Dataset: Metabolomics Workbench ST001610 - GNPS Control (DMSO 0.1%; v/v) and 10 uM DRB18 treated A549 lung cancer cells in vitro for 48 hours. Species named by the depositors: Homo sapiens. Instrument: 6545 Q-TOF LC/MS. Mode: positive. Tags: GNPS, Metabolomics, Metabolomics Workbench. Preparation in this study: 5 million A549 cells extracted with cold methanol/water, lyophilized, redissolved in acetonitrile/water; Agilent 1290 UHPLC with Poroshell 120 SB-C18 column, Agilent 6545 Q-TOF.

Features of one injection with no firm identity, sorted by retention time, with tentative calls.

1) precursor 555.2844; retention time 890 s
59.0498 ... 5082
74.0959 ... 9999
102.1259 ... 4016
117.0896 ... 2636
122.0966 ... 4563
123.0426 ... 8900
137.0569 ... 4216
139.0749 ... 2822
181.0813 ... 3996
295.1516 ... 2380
By mass alone: 122.0966 C8H12N+, 74.0959 C4H12N+, 59.0498 C3H7O+. Formula: undetermined. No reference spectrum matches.

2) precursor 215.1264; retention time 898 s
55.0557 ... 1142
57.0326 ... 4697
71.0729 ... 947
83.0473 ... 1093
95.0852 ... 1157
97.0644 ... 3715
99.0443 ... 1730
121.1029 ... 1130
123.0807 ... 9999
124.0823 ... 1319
Tentative formulas, best first: C9H20NaO4+ (57% of fragment height). If right, neutral C9H20O4, [M+Na]+. If C9H20NaO4+: peaks explained: 123.0807 C8H11O+, 99.0443 C5H7O2+, 97.0644 C6H9O+, 95.0852 C7H11+, 83.0473 C3H8NaO+, 57.0326 C3H5O+. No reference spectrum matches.

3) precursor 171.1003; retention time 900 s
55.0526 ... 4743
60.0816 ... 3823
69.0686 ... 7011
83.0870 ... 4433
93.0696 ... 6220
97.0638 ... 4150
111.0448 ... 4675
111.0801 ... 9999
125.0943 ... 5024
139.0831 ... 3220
Losses from the precursor: CH2O2 to 125.0943. By mass alone: 111.0448 C6H7O2+, 93.0696 C7H9+, 60.0816 C3H10N+. Formula: undetermined. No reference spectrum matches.

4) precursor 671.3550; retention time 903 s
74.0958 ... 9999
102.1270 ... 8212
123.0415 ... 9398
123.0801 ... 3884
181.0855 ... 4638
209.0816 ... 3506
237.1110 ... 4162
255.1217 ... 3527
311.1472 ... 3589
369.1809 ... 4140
By mass alone: 102.1270 C6H16N+, 74.0958 C4H12N+. Formula: undetermined. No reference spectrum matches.

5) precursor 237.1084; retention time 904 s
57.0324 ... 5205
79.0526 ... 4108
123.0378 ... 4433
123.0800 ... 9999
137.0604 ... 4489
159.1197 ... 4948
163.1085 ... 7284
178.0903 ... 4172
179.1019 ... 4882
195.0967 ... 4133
Losses from the precursor: C2H2O to 195.0967. By mass alone: 57.0324 C3H5O+. Tentative formulas, best first: C8H17N2O6+ (35% of fragment height). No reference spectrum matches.

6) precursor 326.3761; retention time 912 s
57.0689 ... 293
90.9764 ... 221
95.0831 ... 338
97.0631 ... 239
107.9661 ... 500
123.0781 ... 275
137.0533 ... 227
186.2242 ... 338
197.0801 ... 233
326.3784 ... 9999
By mass alone: 57.0689 C4H9+. Formula: undetermined. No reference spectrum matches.

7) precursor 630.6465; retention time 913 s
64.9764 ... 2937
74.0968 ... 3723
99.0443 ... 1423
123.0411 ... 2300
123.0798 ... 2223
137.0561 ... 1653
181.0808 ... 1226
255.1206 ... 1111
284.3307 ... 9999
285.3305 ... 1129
By mass alone: 99.0443 C5H7O2+, 74.0968 C4H12N+. Formula: undetermined. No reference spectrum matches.

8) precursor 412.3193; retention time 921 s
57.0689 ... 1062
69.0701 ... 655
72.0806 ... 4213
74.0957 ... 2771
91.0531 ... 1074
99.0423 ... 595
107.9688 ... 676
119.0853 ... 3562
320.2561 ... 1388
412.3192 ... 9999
By mass alone: 119.0853 C9H11+, 74.0957 C4H12N+, 72.0806 C4H10N+, 69.0701 C5H9+, 57.0689 C4H9+. Formula: undetermined. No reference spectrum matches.
